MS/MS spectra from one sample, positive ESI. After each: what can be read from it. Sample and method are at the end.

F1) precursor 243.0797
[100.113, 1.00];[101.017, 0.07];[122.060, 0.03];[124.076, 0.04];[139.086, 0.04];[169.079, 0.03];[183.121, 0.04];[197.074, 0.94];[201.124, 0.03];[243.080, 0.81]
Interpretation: Likely formula C10H14N2O3S ([M+H]+, ion C10H15N2O3S+). Retention 132 s.

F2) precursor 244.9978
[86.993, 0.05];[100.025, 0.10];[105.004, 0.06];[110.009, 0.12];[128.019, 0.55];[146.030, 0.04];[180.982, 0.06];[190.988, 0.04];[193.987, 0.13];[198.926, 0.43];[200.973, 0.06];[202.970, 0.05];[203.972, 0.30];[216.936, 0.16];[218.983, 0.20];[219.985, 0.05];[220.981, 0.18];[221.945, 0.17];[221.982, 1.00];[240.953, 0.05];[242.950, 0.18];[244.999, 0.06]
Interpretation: Reads as inorganic or metal-containing ion. Estimated probability 0.80. Retention 34 s.

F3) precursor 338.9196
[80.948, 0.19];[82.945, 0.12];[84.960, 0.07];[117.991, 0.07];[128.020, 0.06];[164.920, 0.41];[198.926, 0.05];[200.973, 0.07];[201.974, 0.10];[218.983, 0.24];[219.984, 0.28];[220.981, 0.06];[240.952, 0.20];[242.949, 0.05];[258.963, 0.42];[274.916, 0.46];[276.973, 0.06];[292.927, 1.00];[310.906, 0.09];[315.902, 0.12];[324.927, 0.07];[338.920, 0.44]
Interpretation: Reads as inorganic or metal-containing ion. Estimated probability 0.65. Retention 34 s.

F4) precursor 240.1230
[96.081, 0.04];[164.071, 0.09] <C9H10NO2+ loss of C3H8O2>;[181.097, 0.03];[182.081, 1.00] <C9H12NO3+ loss of C3H6O>;[222.114, 0.05];[222.148, 0.08];[240.121, 0.34]
Interpretation: Likely formula C12H17NO4 ([M+H]+, ion C12H18NO4+). Estimated probability 0.77. Retention 58 s.

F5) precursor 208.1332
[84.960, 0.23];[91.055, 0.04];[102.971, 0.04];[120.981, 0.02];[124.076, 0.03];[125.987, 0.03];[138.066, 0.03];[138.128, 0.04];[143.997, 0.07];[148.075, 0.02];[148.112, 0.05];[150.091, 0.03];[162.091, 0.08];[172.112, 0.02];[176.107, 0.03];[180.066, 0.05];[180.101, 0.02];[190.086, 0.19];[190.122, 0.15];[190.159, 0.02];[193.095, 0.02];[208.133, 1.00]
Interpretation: Best ion formula, uncertain: C12H18NO2+. The call may need more than this one scan. Retention 98 s.

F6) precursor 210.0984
[85.029, 0.03] <C4H5O2+ loss of C4H7N5>;[87.045, 0.02] <C4H7O2+ loss of C4H5N5>;[126.066, 0.04] <C5H8N3O+ loss of C3H4N2O>;[136.076, 0.01];[146.096, 0.02];[147.063, 0.01];[148.112, 0.02];[150.091, 0.02];[151.086, 0.01];[154.061, 0.03] <C6H8N3O2+ loss of C2H4N2>;[164.070, 0.01];[164.107, 0.02];[174.091, 0.02];[182.081, 0.04];[182.117, 0.01];[182.153, 0.01];[192.065, 0.03] <C8H8N4O2+•>;[192.101, 0.07];[192.138, 0.03];[193.141, 0.01];[195.075, 0.20] <C7H9N5O2+•>;[210.098, 1.00] <precursor>
Interpretation: Likely formula C8H11N5O2 ([M+H]+, ion C8H12N5O2+). Estimated probability 0.83. Retention 87 s.
Possible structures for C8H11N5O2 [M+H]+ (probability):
- 8-Aminocaffeine, Cn1c(=O)c2c(nc(N)n2C)n(C)c1=O: 0.07
- 8-hydroxy-6-imino-1,3,9-trimethylpurin-2-one, Cn1c(=N)c2nc(O)n(C)c2n(C)c1=O: 0.05
- 2-amino-6-methoxy-7,9-dimethylpurin-8-one, COc1nc(N)nc2c1n(C)c(=O)n2C: 0.04
- not listed: 0.84

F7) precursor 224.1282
[83.050, 0.04] <C5H7O+ loss of C7H11NO2>;[84.081, 0.01] <C5H10N+ loss of C7H8O3>;[97.029, 0.02] <C5H5O2+ loss of C7H13NO>;[108.081, 0.01] <C7H10N+ loss of C5H8O3>;[124.076, 0.15] <C7H10NO+ loss of C5H8O2>;[136.075, 0.02] <C8H10NO+ loss of C4H8O2>;[150.055, 0.01] <C8H8NO2+ loss of C4H10O>;[162.091, 0.02] <C10H12NO+ loss of C2H6O2>;[164.106, 0.02];[165.102, 0.02];[166.086, 0.02];[166.122, 0.01] <C10H16NO+ loss of C2H2O2>;[178.086, 0.04] <C10H12NO2+ loss of C2H6O>;[178.121, 0.01];[179.117, 0.01];[188.106, 0.02];[196.060, 0.04];[206.078, 0.03];[206.116, 0.08];[206.153, 0.02];[207.113, 0.03];[224.127, 1.00] <precursor>
Interpretation: Best ion formula, uncertain: C12H18NO3+. Estimated probability 0.84. Retention 57 s.

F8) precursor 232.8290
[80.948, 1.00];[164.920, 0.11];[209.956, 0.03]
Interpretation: Reads as inorganic or metal-containing ion. Estimated probability 0.80. Retention 41 s.

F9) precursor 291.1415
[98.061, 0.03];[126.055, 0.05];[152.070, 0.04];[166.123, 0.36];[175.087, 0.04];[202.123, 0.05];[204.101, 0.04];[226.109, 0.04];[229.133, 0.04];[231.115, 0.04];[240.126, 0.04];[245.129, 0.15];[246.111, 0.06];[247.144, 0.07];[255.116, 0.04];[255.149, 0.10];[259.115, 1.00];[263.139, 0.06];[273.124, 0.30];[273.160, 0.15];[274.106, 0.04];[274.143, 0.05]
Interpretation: Probably not a sample metabolite as such: calcium adduct ion, CaC11H27N2O2S+. Estimated probability 0.51. Retention 161 s.

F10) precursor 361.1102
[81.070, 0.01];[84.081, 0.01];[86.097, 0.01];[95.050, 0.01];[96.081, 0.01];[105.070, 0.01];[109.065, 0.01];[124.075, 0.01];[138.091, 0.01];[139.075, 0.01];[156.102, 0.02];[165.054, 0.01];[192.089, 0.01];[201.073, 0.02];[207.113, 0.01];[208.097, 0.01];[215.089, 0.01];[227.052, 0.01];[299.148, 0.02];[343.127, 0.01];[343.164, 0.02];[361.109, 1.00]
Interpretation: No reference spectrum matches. No formula scored well. By mass alone: 156.102 C8H14NO2+, 138.091 C8H12NO+, 124.075 C7H10NO+, 109.065 C7H9O+, 105.070 C8H9+, 96.081 C6H10N+, 95.050 C6H7O+, 86.097 C5H12N+, 84.081 C5H10N+, 81.070 C6H9+. Retention 151 s.

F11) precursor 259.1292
[80.948, 0.03];[82.066, 0.02] <C5H8N+ loss of C6H11NO5>;[84.081, 0.04] <C5H10N+ loss of C6H9NO5>;[86.097, 0.03] <C5H12N+ loss of C6H7NO5>;[110.061, 0.02] <C6H8NO+ loss of C5H11NO4>;[124.076, 0.02] <C7H10NO+ loss of C4H9NO4>;[129.102, 0.02] <C6H13N2O+ loss of C5H6O4>;[138.091, 0.11] <C8H12NO+ loss of C3H7NO4>;[139.086, 0.03] <C7H11N2O+ loss of C4H8O4>;[150.091, 0.02] <C9H12NO+ loss of C2H7NO4>;[165.102, 0.03] <C9H13N2O+ loss of C2H6O4>;[170.081, 0.02] <C8H12NO3+ loss of C3H7NO2>;[182.118, 0.03] <C10H16NO2+ loss of CH3NO3>;[184.084, 0.16] <C8H12N2O3+•>;[185.092, 0.04] <C8H13N2O3+ loss of C3H6O2>;[199.108, 0.02] <C9H15N2O3+ loss of C2H4O2>;[212.079, 0.04] <C9H12N2O4+•>;[213.087, 0.08] <C9H13N2O4+ loss of C2H6O>;[223.108, 0.05] <C11H15N2O3+ loss of 2 H2O>;[241.115, 0.03];[244.105, 0.27] <C10H16N2O5+•>;[259.128, 1.00] <precursor>
Interpretation: Likely formula C11H18N2O5 ([M+H]+, ion C11H19N2O5+). This scan alone may not settle the call. Estimated probability 0.76. Retention 51 s.
Possible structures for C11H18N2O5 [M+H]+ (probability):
- aplysiapalythine C, CN=C1CC(O)(CO)CC(NCC(=O)O)=C1OC: 0.21
- COC1=C(NC=C(O)CO)CC(O)(CO)CC1=N (in silico): 0.05
- not listed: 0.74

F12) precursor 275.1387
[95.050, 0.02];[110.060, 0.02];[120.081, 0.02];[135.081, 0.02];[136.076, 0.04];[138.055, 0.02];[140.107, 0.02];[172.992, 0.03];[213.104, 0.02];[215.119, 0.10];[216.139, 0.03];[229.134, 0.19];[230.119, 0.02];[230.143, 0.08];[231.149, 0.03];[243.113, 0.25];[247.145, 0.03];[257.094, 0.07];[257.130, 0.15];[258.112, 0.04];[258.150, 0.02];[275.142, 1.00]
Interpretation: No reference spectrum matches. No formula scored well. Neutral losses: NH3 to 258.112, CH4O to 243.113, CH2O2 to 229.134, C2H4O2 to 215.119. By mass alone: 138.055 C7H8NO2+, 136.076 C8H10NO+, 135.081 C9H11O+, 120.081 C8H10N+, 110.060 C6H8NO+, 95.050 C6H7O+. Retention 204 s.

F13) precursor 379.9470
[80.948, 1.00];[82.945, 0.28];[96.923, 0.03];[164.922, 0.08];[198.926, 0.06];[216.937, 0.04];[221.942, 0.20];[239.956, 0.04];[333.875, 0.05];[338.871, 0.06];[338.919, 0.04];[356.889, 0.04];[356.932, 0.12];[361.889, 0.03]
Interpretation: Reads as inorganic or metal-containing ion. Estimated probability 0.80. Retention 35 s.

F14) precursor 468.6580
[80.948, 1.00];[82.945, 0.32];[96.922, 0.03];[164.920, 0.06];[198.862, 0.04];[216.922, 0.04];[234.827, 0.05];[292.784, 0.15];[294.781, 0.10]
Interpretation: Reads as inorganic or metal-containing ion. Estimated probability 0.80. Retention 46 s.

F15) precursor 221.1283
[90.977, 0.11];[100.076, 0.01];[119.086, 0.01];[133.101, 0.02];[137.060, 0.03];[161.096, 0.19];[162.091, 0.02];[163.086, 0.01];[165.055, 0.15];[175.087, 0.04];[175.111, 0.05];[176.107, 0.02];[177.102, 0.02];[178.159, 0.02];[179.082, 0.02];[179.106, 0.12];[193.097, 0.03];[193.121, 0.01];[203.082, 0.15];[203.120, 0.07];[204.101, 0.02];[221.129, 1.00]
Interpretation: The ion is C12H17N2O2+. Retention 79 s.

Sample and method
Source given for the study: environmental samples
Acquired on: Q Exactive
Sample metadata: treatment: xenobiotic mix spike; setting: coastal seawater pier; storage ph: 7; material: seawater extracted on PPL resin; time: 20 h; dose: 10 ng
Project: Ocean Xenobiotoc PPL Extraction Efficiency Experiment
